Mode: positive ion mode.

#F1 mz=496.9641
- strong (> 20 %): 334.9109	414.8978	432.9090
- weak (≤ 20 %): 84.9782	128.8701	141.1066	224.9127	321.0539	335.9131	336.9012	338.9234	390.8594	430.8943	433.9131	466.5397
Likely inorganic or metal-containing ion. Estimated probability 0.80. Eluted at 2.7 min.

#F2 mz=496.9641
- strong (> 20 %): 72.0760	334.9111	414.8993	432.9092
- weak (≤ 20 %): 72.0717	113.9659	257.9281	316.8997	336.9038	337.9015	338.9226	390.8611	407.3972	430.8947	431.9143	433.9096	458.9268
Likely inorganic or metal-containing ion. Estimated probability 0.80. Eluted at 2.0 min.

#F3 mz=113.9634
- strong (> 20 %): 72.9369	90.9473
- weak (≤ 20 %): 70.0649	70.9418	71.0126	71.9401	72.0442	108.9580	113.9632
Likely inorganic or metal-containing ion. Estimated probability 0.80. Eluted at 2.1 min.

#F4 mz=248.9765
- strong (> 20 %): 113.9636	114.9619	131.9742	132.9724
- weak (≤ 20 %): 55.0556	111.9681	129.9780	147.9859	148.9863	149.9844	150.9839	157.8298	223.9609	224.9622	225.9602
Likely inorganic or metal-containing ion. Estimated probability 0.80. Eluted at 2.7 min.

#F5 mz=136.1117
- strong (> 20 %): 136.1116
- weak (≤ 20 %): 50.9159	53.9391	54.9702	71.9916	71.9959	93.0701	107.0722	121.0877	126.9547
Best ion formula, uncertain: C9H14N+. The call may need more than this one scan. Eluted at 2.8 min.

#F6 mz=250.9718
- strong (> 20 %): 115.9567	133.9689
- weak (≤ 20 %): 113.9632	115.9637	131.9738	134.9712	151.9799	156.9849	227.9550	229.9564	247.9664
Likely inorganic or metal-containing ion. Estimated probability 0.80. Eluted at 2.8 min.

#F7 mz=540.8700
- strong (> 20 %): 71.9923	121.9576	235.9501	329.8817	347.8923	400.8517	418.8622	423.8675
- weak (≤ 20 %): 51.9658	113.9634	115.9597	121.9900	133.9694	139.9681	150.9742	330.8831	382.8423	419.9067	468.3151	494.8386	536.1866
Likely inorganic or metal-containing ion. Estimated probability 0.80. Eluted at 2.8 min.

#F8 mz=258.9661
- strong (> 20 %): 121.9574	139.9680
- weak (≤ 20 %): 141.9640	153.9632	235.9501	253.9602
Likely inorganic or metal-containing ion. Estimated probability 0.80. Eluted at 1.9 min.

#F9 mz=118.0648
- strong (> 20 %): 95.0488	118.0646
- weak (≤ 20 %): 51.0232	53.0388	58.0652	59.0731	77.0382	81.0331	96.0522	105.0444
Best ion formula, uncertain: C8H8N+. Eluted at 2.7 min.

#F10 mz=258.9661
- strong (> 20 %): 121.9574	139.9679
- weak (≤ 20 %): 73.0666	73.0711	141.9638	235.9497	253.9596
Likely inorganic or metal-containing ion. Estimated probability 0.80. Eluted at 2.8 min.

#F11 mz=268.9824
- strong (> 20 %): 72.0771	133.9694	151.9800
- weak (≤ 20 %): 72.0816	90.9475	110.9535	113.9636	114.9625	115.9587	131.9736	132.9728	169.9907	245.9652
Likely inorganic or metal-containing ion. Estimated probability 0.80. Eluted at 2.5 min.

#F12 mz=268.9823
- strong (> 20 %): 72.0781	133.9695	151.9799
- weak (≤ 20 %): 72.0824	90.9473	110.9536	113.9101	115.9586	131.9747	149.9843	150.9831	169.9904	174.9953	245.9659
Likely inorganic or metal-containing ion. Estimated probability 0.80. Eluted at 2.1 min.

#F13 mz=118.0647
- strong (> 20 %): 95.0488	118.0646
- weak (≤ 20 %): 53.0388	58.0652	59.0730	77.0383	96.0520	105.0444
Best ion formula, uncertain: C8H8N+. Eluted at 2.4 min.

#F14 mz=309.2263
- strong (> 20 %): 59.0492 [C3H7O+]	72.7300
- weak (≤ 20 %): 55.6989	57.0336	58.2942	66.7483	71.5688	72.7345	75.6653	79.3010	117.0902 [C6H13O2+]	117.4023	162.4613
C15H33O6+; most likely C15H32O6 as [M+H]+. No structure assigned. Class: Organooxygen compounds. Estimated probability 1.00. Eluted at 1.9 min.
Ranked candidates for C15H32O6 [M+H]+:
- PPG (5), CC(O)COC(C)COC(C)COC(C)COC(C)CO, p=28%
- CC(O)COCC(C)OC(C)COCC(C)OC(C)CO, p=8%
- CC(O)COC(C)COCC(C)OCC(C)OCC(C)O, p=4%
- OCCCOCCCOCCCOCCCOCCCO, p=3%
- something else, p=57%

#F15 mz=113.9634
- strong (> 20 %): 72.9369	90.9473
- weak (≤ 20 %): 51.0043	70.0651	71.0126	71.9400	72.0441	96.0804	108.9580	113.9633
Likely inorganic or metal-containing ion. Estimated probability 0.80. Eluted at 2.9 min.

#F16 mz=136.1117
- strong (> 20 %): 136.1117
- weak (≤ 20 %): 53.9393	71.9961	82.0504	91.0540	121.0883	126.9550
The ion is C9H14N+. Eluted at 2.5 min.

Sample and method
Mass spectrometer: Q Exactive Plus
Run details: run type: standard
Title: Staphylococcus aureus lipopeptides
Repository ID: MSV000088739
